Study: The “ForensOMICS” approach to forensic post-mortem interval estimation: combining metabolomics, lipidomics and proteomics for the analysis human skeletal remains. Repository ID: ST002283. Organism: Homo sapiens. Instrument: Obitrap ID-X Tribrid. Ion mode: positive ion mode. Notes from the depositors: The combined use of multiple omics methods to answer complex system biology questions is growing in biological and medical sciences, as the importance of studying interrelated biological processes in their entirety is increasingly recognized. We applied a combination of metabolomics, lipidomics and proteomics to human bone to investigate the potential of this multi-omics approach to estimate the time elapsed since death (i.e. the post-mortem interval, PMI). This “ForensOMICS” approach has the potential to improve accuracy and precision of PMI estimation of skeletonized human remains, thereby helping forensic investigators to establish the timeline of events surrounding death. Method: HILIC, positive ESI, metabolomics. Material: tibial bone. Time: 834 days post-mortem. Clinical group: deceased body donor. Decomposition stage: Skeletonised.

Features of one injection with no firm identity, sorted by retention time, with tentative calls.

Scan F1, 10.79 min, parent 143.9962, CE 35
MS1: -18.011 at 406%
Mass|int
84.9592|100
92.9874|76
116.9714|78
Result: Likely inorganic or metal-containing ion. A better scan would help confirm this.

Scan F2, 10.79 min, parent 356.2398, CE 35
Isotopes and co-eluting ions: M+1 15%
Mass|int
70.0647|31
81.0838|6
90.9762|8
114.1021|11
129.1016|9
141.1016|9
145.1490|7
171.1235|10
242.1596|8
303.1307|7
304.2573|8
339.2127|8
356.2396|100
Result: Neutral losses: NH3 to 339.2127. No confident formula. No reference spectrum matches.

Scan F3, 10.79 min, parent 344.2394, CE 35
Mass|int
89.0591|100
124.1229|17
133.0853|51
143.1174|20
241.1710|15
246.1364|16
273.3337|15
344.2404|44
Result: No confident formula. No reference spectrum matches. The spectrum may be mixed.

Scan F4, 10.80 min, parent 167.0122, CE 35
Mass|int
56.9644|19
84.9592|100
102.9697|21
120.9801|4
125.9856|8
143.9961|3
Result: Likely inorganic or metal-containing ion.

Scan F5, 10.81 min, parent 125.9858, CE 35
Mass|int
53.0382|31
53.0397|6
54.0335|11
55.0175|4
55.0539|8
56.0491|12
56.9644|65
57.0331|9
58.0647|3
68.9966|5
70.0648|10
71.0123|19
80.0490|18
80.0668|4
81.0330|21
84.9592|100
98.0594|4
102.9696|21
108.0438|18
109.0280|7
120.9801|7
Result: No confident formula. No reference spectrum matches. The spectrum may be mixed.

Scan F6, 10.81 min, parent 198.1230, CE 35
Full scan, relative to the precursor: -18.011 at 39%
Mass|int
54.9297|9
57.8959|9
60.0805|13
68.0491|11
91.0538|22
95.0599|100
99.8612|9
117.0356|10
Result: [M+H]+ of C9H15N3O2; best candidate, uncertain: Hercynine, C[N+](C)(C)C(Cc1cnc[nH]1)C(=O)[O-].
Peak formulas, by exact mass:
- 60.0805 C3H10N+
- 68.0491 C4H6N+
- 91.0538 C7H7+
- 95.0599 C5H7N2+
Chance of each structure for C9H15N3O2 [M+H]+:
- Hercynine, C[N+](C)(C)C(Cc1cnc[nH]1)C(=O)[O-] (62%)
- other (38%)

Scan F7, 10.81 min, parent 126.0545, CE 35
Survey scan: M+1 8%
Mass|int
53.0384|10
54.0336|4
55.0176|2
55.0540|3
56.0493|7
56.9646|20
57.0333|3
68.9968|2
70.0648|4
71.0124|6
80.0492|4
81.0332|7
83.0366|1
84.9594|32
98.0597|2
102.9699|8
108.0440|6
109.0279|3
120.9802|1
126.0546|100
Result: Ion C6H8NO2+, likely [M+H]+ of C6H7NO2; structure open.

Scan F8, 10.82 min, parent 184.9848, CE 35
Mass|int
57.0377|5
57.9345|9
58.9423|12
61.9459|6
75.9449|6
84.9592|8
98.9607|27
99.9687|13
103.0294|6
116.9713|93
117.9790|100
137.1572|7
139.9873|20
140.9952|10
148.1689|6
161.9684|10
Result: Likely inorganic or metal-containing ion.

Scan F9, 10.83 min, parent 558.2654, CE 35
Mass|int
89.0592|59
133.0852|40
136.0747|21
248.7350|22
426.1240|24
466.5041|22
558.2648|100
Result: Ion C26H36N7O7+, likely [M+H]+ of C26H35N7O7; structure open. A better scan would help confirm this. The spectrum may be mixed.
Peak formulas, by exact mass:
- 136.0747 C8H10NO+
- 558.2648 C26H36N7O7+ (precursor)
Chance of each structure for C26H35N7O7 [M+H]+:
- N=C(N)NCCCC(NC(=O)CN)C(=O)NC(Cc1ccc(O)cc1)C(=O)NC(Cc1ccc(O)cc1)C(=O)O (in silico) (12%)
- other (88%)

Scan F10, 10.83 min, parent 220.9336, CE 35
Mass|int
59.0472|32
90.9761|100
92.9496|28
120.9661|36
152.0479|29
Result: Likely inorganic or metal-containing ion.

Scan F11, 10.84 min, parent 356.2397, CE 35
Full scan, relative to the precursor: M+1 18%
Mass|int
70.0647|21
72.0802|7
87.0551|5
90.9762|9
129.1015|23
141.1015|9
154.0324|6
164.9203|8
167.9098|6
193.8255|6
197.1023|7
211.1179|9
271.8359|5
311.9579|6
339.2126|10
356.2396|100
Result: Neutral losses: NH3 to 339.2126. No confident formula. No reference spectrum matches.

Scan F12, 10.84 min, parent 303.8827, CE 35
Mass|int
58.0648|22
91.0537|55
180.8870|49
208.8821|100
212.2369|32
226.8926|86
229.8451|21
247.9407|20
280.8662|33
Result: Likely inorganic or metal-containing ion. The spectrum may be mixed.

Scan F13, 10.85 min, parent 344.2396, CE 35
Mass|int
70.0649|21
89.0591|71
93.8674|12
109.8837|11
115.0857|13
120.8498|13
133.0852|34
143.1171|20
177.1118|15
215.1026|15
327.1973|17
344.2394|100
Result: No confident formula. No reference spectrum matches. The spectrum may be mixed.

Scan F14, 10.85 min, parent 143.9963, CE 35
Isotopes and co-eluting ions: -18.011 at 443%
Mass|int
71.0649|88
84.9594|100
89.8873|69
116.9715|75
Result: Likely inorganic or metal-containing ion.

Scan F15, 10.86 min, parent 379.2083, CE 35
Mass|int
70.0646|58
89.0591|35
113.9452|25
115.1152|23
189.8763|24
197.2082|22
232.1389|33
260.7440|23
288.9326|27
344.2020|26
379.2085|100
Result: Ion formula C17H27N6O4+; adduct and structure open. A better scan would help confirm this.

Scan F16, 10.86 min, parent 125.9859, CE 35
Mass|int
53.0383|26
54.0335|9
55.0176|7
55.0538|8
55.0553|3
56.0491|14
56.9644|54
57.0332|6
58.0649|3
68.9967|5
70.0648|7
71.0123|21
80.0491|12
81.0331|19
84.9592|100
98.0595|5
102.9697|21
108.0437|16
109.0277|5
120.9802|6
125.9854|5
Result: Reads as calcium adduct ion (CaC3H4NO2+). The spectrum may be mixed.

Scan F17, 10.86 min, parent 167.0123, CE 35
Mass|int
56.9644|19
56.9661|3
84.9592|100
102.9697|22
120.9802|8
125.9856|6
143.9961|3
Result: Likely inorganic or metal-containing ion.

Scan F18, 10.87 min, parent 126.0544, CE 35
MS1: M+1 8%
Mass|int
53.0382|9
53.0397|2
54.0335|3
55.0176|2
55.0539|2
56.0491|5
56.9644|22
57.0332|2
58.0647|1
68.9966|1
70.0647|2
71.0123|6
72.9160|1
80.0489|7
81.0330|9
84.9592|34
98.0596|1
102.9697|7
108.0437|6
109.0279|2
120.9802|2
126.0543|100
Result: Ion C6H8NO2+, likely [M+H]+ of C6H7NO2; structure open.

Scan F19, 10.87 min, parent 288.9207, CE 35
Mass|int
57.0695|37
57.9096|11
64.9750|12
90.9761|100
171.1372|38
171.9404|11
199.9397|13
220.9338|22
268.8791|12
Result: No confident formula. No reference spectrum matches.

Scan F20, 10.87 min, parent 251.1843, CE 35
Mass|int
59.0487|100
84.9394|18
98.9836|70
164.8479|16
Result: Best ion formula, uncertain: C12H27O5+. Much of the strong signal is not assigned to this ion. The spectrum may be mixed.

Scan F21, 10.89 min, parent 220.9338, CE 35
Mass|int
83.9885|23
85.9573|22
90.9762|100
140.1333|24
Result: Likely inorganic or metal-containing ion.

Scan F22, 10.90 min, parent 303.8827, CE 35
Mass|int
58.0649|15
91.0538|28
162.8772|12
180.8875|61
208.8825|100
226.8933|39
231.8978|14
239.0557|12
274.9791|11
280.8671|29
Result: Likely inorganic or metal-containing ion. The spectrum may be mixed.
